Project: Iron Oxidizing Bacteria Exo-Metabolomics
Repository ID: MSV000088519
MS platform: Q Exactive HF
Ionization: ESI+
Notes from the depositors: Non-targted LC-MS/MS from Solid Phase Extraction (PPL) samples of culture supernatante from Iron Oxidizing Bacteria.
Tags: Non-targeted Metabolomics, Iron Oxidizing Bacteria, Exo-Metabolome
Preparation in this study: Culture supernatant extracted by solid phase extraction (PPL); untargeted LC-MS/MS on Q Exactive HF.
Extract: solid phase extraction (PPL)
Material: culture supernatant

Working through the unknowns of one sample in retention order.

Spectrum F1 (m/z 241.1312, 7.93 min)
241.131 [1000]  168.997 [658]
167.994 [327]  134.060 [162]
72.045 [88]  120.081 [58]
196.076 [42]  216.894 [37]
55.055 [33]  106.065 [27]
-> The ion is C13H18N2NaO+. Another ion of the same compound would help confirm this.

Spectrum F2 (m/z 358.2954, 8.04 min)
74.097 [1000](C4H12N+)  322.274 [498](C20H36NO2+ loss of 2 H2O)
200.165 [472](C11H22NO2+)  72.045 [429](C3H6NO+)
214.180 [328](C12H24NO2+)  108.081 [315](C7H10N+)
120.081 [274](C8H10N+)  57.071 [225](C4H9+)
230.176 [215](C12H24NO3+)  226.180 [213](C13H24NO2+)
-> Ion formula probably C20H40NO4+. Confidence 0.89.

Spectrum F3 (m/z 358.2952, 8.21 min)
322.274 [1000]  230.175 [814](C12H24NO3+)
74.097 [654](C4H12N+)  210.185 [500](C13H24NO+)
72.045 [448](C3H6NO+)  238.180 [359]
277.216 [261](C18H29O2+ loss of C2H11NO2)  304.263 [214]
212.165 [208](C12H22NO2+)  95.086 [204](C7H11+)
-> The ion is C20H40NO4+. Confidence 0.92.

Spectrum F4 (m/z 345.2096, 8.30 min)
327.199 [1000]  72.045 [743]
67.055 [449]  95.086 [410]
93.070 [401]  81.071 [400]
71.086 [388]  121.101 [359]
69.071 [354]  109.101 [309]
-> Fragments with one fitting formula: 121.101 C9H13+, 109.101 C8H13+, 95.086 C7H11+, 93.070 C7H9+, 81.071 C6H9+, 72.045 C3H6NO+, 71.086 C5H11+, 69.071 C5H9+. No confident formula. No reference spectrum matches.

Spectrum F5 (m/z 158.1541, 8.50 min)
158.154 [1000](precursor)  102.092 [486](C5H12NO+ loss of C4H8)
57.071 [151](C4H9+)  55.935 [44]
125.003 [31]  146.962 [27]
128.951 [24]
-> C9H20NO+; most likely C9H19NO as [M+H]+. No structure assigned. Confidence 0.87.
Structure candidates for C9H19NO [M+H]+, most likely first: 3-methyl-N-(2-methylpropyl)butanamide, CC(C)CNC(=O)CC(C)C 6%; N-(2-methylpropyl)pentanamide, CCCCC(=O)NCC(C)C 6%; N,N-dibutylformamide, CCCCN(C=O)CCCC 5%; none of these 83%

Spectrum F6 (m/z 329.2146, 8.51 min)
74.097 [1000]  293.192 [642]
167.089 [545](C10H15S+)  81.070 [539](C6H9+)
95.086 [457](C7H11+)  147.117 [436](C11H15+)
69.070 [427](C5H9+)  121.102 [416](C9H13+)
97.011 [412](C5H5S+)  111.027 [364](C6H7S+)
-> Ion formula probably C18H33O3S+. Confidence 0.64.

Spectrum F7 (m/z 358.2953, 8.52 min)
322.274 [1000]  74.097 [979](C4H12N+)
112.076 [825](C6H10NO+)  210.186 [596](C13H24NO+)
72.045 [438](C3H6NO+)  240.159 [365]
230.175 [325](C12H24NO3+)  277.217 [269](C18H29O2+ loss of C2H11NO2)
95.086 [195](C7H11+)  238.180 [179]
-> The ion is C20H40NO4+. Confidence 0.92.

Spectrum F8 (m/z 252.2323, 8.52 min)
95.086 [1000](C7H11+)  81.070 [911](C6H9+)
69.071 [699](C5H9+)  67.055 [548](C5H7+)
217.195 [546](C16H25+ loss of H2O + NH3)  109.102 [511](C8H13+)
83.086 [490](C6H11+)  134.060 [455]
235.206 [367](C16H27O+ loss of NH3)  55.055 [347](C4H7+)
-> A weak lead: FA 16:2 amide, C16H29NO, [M+H]+. Confidence 0.54.
